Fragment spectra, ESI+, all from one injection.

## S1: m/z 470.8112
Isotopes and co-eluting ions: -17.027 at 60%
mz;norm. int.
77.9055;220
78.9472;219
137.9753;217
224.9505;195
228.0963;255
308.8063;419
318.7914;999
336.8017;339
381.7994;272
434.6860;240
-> Reads as inorganic or metal-containing ion. RT 459 s. Energy setting: 35.

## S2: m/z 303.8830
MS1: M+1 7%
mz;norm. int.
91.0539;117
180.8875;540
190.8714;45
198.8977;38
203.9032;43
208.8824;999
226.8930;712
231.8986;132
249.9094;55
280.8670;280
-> Reads as inorganic or metal-containing ion. RT 460 s. Energy setting: 35.

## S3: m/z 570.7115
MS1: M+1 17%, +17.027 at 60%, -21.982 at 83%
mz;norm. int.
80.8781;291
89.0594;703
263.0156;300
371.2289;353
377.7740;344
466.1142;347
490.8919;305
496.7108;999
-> Reads as inorganic or metal-containing ion. This scan alone may not settle the call. RT 460 s. Energy setting: 35.

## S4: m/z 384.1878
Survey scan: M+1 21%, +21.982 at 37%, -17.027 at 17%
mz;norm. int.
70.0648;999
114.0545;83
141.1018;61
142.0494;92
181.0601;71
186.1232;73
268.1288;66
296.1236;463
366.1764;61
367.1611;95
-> Likely formula C16H25N5O6 ([M+H]+, ion C16H26N5O6+). RT 461 s. Energy setting: 35.
Peak assignments: 70.0648 C4H8N+; 114.0545 C5H8NO2+; 141.1018 C7H13N2O+; 142.0494 C6H8NO3+; 181.0601 C8H9N2O3+; 186.1232 C8H16N3O2+; 268.1288 C12H18N3O4+; 296.1236 C13H18N3O5+ loss of C3H8N2O; 366.1764 C16H24N5O5+ loss of H2O
Possible structures for C16H25N5O6 [M+H]+ (probability): 19% CC(NC(=O)C1CCCN1C(=O)CNC(=O)C1CC(O)CN1C=O)C(N)=O (in silico); 81% something else

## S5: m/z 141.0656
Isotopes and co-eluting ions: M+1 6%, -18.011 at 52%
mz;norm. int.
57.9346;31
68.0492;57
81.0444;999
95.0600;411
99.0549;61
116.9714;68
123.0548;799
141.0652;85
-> [M+H]+ of C6H8N2O2; best candidate, uncertain: imidazole propionate, O=C(O)CCc1c[nH]cn1. RT 461 s. Energy setting: 35.
Peak assignments: 68.0492 C4H6N+ loss of C2H3NO2; 81.0444 C4H5N2+ loss of C2H4O2; 95.0600 C5H7N2+ loss of CH2O2; 99.0549 C4H7N2O+ loss of C2H2O; 123.0548 C6H7N2O+ loss of H2O; 141.0652 C6H9N2O2+ precursor
Possible structures for C6H8N2O2 [M+H]+ (probability): 53% imidazole propionate, O=C(O)CCc1c[nH]cn1; 5% 2-(1,2-dihydropyrazin-2-yl)acetic acid, O=C(O)CC1C=NC=CN1; 42% something else

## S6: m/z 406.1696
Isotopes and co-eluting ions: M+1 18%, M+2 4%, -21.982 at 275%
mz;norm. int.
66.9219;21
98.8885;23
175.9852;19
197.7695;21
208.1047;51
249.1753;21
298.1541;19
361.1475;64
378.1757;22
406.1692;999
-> Ion formula probably C16H25N5NaO6+. This ion alone may not settle the call. RT 462 s. Energy setting: 35.

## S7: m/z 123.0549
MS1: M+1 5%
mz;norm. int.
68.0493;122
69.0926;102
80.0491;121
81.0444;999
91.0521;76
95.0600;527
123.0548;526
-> Likely imidazole propionate, O=C(O)CCc1c[nH]cn1 (C6H8N2O2, [M+H-H2O]+). RT 463 s. Energy setting: 35.
Peak assignments: 68.0493 C4H6N+ loss of C2HNO; 80.0491 C5H6N+ loss of HNCO; 81.0444 C4H5N2+ loss of C2H2O; 95.0600 C5H7N2+ loss of CO; 123.0548 C6H7N2O+ precursor
Possible structures for C6H8N2O2 [M+H-H2O]+ (probability): 80% imidazole propionate, O=C(O)CCc1c[nH]cn1; 20% something else

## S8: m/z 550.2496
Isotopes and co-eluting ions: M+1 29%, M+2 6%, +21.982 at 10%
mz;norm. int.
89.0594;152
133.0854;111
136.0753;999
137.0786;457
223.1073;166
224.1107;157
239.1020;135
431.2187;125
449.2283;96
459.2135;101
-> Likely formula C25H35N5O9 ([M+H]+, ion C25H36N5O9+). Likely class: Polypeptides. This scan alone may not settle the call. RT 463 s. Energy setting: 35.
Peak assignments: 89.0594 C4H9O2+; 133.0854 C6H13O3+; 136.0753 C8H10NO+; 223.1073 C11H15N2O3+; 239.1020 C11H15N2O4+

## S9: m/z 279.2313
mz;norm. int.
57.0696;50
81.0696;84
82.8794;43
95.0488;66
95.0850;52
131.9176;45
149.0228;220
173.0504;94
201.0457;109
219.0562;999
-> Ion formula probably C18H31O2+. This ion alone may not settle the call. The spectrum may be mixed. RT 463 s. Energy setting: 35.

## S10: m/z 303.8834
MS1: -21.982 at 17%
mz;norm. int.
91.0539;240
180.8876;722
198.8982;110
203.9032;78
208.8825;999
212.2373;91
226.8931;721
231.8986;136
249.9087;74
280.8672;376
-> Reads as inorganic or metal-containing ion. RT 463 s. Energy setting: 35.

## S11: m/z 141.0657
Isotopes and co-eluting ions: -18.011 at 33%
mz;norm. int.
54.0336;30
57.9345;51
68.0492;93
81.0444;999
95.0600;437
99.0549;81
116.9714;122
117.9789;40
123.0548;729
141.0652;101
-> [M+H]+ of C6H8N2O2; best candidate, uncertain: imidazole propionate, O=C(O)CCc1c[nH]cn1. RT 464 s. Energy setting: 35.
Peak assignments: 68.0492 C4H6N+ loss of C2H3NO2; 81.0444 C4H5N2+ loss of C2H4O2; 95.0600 C5H7N2+ loss of CH2O2; 99.0549 C4H7N2O+ loss of C2H2O; 123.0548 C6H7N2O+ loss of H2O; 141.0652 C6H9N2O2+ precursor
Possible structures for C6H8N2O2 [M+H]+ (probability): 52% imidazole propionate, O=C(O)CCc1c[nH]cn1; 5% 2-(1,2-dihydropyrazin-2-yl)acetic acid, O=C(O)CC1C=NC=CN1; 43% something else

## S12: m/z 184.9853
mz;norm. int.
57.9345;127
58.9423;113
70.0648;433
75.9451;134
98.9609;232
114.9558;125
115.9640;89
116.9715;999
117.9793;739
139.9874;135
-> Reads as inorganic or metal-containing ion. RT 464 s. Energy setting: 35.

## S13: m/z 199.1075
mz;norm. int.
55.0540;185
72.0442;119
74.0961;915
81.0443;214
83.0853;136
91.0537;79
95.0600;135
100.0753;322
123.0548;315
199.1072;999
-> Likely formula C9H14N2O3 ([M+H]+, ion C9H15N2O3+). The spectrum may be mixed. RT 464 s. Energy setting: 35.
Peak assignments: 55.0540 C4H7+; 72.0442 C3H6NO+; 74.0961 C4H12N+; 81.0443 C4H5N2+; 83.0853 C6H11+; 91.0537 C7H7+; 95.0600 C5H7N2+; 100.0753 C5H10NO+ loss of C4H5NO2; 123.0548 C6H7N2O+ loss of C3H8O2; 199.1072 C9H15N2O3+ precursor

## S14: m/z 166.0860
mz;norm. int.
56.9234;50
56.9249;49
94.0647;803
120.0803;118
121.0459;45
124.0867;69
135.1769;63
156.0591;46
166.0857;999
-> Likely formula C9H11NO2 ([M+H]+, ion C9H12NO2+). RT 464 s. Energy setting: 35.
Peak assignments: 94.0647 C6H8N+ loss of C3H4O2; 120.0803 C8H10N+ loss of CH2O2; 166.0857 C9H12NO2+ precursor

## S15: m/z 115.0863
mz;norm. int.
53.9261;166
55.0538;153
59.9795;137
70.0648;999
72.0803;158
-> Likely formula C5H10N2O ([M+H]+, ion C5H11N2O+). Likely class: Carboxylic acids and derivatives. RT 465 s. Energy setting: 35.
Peak assignments: 55.0538 C4H7+ loss of CH4N2O; 70.0648 C4H8N+ loss of CH3NO; 72.0803 C4H10N+ loss of HNCO
Possible structures (probability): 32% 3-aminopiperidin-2-one, NC1CCCNC1=O as [M+H]+; 18% Ornithine, NCCCC(N)C(=O)O as [M+H-H2O]+; 50% something else

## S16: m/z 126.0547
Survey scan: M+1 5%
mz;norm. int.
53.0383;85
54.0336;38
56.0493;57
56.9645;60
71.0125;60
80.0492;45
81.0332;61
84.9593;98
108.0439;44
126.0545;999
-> Likely formula C6H7NO2 ([M+H]+, ion C6H8NO2+). RT 465 s. Energy setting: 35.
Peak assignments: 53.0383 C4H5+ loss of C2H3NO2; 54.0336 C3H4N+ loss of C3H4O2; 56.0493 C3H6N+ loss of C3H2O2; 71.0125 C3H3O2+ loss of C3H5N; 80.0492 C5H6N+ loss of CH2O2; 81.0332 C5H5O+ loss of CH3NO; 108.0439 C6H6NO+ loss of H2O; 126.0545 C6H8NO2+ precursor
Possible structures for C6H7NO2 [M+H]+ (probability): 9% 7-methyl-4H-1,4-oxazepin-5-one, CC1=CC(=O)NC=CO1; 6% 2-methyl-4H-1,4-oxazepin-5-one, CC1=CNC(=O)C=CO1; 4% Cc1occc(=O)c1N (in silico); 3% 2-methyl-1,4-oxazepin-6-ol, CC1=CN=CC(O)=CO1; 3% Cc1c(N)occc1=O (in silico); 75% something else

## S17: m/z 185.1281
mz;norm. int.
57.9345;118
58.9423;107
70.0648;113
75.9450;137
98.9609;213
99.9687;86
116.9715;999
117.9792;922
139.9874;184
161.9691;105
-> Likely formula C9H16N2O2 ([M+H]+, ion C9H17N2O2+). Much of the strong signal is not assigned to this ion. The spectrum may be mixed. RT 465 s. Energy setting: 35.

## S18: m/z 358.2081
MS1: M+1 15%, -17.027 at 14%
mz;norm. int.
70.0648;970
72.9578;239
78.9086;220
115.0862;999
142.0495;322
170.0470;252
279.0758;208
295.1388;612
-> Ion formula probably C15H28N5O5+. This scan alone may not settle the call. RT 466 s. Energy setting: 35.
Peak assignments: 70.0648 C4H8N+; 115.0862 C5H11N2O+; 142.0495 C6H8NO3+; 170.0470 C10H6N2O+•; 295.1388 C13H19N4O4+ loss of C2H9NO

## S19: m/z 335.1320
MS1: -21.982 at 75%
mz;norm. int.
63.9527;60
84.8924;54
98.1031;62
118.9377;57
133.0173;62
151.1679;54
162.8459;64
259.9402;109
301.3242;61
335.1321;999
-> Ion formula probably C13H20N4NaO5+. This scan alone may not settle the call. RT 466 s. Energy setting: 35.

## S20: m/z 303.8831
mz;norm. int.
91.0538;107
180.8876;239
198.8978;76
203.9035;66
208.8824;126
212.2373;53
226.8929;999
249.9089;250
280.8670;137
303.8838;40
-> Reads as inorganic or metal-containing ion. RT 466 s. Energy setting: 35.

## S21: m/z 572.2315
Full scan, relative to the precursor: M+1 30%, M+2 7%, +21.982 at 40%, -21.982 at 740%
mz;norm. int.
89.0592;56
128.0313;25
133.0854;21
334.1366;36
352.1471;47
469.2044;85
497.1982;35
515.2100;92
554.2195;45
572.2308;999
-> Likely formula C25H35N5O9 ([M+Na]+, ion C25H35N5NaO9+). RT 467 s. Energy setting: 35.
Peak assignments: 89.0592 C4H9O2+; 128.0313 C3H7NNaO3+; 133.0854 C6H13O3+; 334.1366 C14H21N3NaO5+; 352.1471 C14H23N3NaO6+; 469.2044 C22H30N4NaO6+; 497.1982 C23H30N4NaO7+ loss of C2H5NO2; 515.2100 C23H32N4NaO8+ loss of C2H3NO; 554.2195 C25H33N5NaO8+ loss of H2O; 572.2308 C25H35N5NaO9+ precursor

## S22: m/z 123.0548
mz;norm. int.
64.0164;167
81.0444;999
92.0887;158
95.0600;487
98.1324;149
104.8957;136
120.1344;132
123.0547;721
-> Ion formula probably C6H7N2O+. Possibly formed in the source. RT 467 s. Energy setting: 35.
Peak assignments: 81.0444 C4H5N2+ loss of C2H2O; 95.0600 C5H7N2+ loss of CO; 123.0547 C6H7N2O+ precursor

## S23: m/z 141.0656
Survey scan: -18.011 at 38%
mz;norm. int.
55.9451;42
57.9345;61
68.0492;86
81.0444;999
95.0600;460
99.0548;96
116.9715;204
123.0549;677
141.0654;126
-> [M+H]+ of C6H8N2O2; best candidate, uncertain: imidazole propionate, O=C(O)CCc1c[nH]cn1. RT 468 s. Energy setting: 35.
Peak assignments: 68.0492 C4H6N+ loss of C2H3NO2; 81.0444 C4H5N2+ loss of C2H4O2; 95.0600 C5H7N2+ loss of CH2O2; 99.0548 C4H7N2O+ loss of C2H2O; 123.0549 C6H7N2O+ loss of H2O; 141.0654 C6H9N2O2+ precursor
Possible structures for C6H8N2O2 [M+H]+ (probability): 52% imidazole propionate, O=C(O)CCc1c[nH]cn1; 5% 2-(1,2-dihydropyrazin-2-yl)acetic acid, O=C(O)CC1C=NC=CN1; 43% something else

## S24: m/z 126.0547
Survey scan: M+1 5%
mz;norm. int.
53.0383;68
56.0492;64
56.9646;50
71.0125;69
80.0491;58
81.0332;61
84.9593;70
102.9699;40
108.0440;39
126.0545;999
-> Likely formula C6H7NO2 ([M+H]+, ion C6H8NO2+). RT 468 s. Energy setting: 35.
Peak assignments: 53.0383 C4H5+ loss of C2H3NO2; 56.0492 C3H6N+ loss of C3H2O2; 71.0125 C3H3O2+ loss of C3H5N; 80.0491 C5H6N+ loss of CH2O2; 81.0332 C5H5O+ loss of CH3NO; 108.0440 C6H6NO+ loss of H2O; 126.0545 C6H8NO2+ precursor
Possible structures for C6H7NO2 [M+H]+ (probability): 9% 7-methyl-4H-1,4-oxazepin-5-one, CC1=CC(=O)NC=CO1; 6% 2-methyl-4H-1,4-oxazepin-5-one, CC1=CNC(=O)C=CO1; 4% Cc1occc(=O)c1N (in silico); 3% 2-methyl-1,4-oxazepin-6-ol, CC1=CN=CC(O)=CO1; 3% Cc1c(N)occc1=O (in silico); 75% something else

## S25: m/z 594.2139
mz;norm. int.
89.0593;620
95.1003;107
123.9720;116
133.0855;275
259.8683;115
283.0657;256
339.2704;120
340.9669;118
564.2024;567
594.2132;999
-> Losses from the precursor: CH2O to 564.2024. The spectrum may be mixed. RT 468 s. Energy setting: 35.

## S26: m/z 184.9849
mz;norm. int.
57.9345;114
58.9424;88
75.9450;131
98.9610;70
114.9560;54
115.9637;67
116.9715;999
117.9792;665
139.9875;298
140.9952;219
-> Reads as inorganic or metal-containing ion. RT 468 s. Energy setting: 35.

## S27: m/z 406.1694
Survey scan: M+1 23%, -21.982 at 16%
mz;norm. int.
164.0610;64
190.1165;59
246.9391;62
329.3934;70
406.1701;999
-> Ion formula probably C16H25N5NaO6+. This ion alone may not settle the call. RT 468 s. Energy setting: 35.

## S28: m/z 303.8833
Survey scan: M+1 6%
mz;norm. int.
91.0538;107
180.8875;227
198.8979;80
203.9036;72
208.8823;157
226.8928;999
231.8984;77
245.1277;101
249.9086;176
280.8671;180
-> Reads as inorganic or metal-containing ion. RT 469 s. Energy setting: 35.

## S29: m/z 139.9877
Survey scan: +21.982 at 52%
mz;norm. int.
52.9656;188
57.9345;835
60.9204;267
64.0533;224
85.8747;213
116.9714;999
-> Reads as inorganic or metal-containing ion. RT 469 s. Energy setting: 35.

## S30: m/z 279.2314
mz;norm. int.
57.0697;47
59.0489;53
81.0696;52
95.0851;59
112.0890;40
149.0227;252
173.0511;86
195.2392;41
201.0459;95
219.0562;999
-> Ion formula probably C18H31O2+. This ion alone may not settle the call. The spectrum may be mixed. RT 469 s. Energy setting: 35.

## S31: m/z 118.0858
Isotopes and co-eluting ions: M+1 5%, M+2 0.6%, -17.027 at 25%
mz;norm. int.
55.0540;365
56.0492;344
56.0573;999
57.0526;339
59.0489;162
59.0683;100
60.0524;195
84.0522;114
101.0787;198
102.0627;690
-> Ion formula probably C5H12NO2+. Much of the strong signal is not assigned to this ion. RT 470 s. Energy setting: 35.

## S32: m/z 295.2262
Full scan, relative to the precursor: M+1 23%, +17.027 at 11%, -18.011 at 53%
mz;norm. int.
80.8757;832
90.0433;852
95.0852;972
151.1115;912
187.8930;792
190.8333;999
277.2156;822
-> Ion formula probably C18H31O3+. Much of the strong signal is not assigned to this ion. RT 470 s. Energy setting: 35.

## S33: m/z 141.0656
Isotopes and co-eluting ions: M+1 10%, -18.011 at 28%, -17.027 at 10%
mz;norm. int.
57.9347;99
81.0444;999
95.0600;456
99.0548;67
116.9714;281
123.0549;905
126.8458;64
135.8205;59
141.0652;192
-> [M+H]+ of C6H8N2O2; best candidate, uncertain: imidazole propionate, O=C(O)CCc1c[nH]cn1. RT 470 s. Energy setting: 35.
Peak assignments: 81.0444 C4H5N2+ loss of C2H4O2; 95.0600 C5H7N2+ loss of CH2O2; 99.0548 C4H7N2O+ loss of C2H2O; 123.0549 C6H7N2O+ loss of H2O; 141.0652 C6H9N2O2+ precursor
Possible structures for C6H8N2O2 [M+H]+ (probability): 52% imidazole propionate, O=C(O)CCc1c[nH]cn1; 5% 2-(1,2-dihydropyrazin-2-yl)acetic acid, O=C(O)CC1C=NC=CN1; 43% something else

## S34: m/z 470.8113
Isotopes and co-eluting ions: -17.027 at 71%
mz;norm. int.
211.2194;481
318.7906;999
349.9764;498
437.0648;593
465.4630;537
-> Reads as inorganic or metal-containing ion. This scan alone may not settle the call. RT 471 s. Energy setting: 35.

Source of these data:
Source: Homo sapiens
MS platform: Obitrap ID-X Tribrid
Decomposition stage: Skeletonised
Clinical group: deceased body donor
Material: tibial bone
Time: 872 days post-mortem
Method: HILIC, positive ESI, metabolomics
Title: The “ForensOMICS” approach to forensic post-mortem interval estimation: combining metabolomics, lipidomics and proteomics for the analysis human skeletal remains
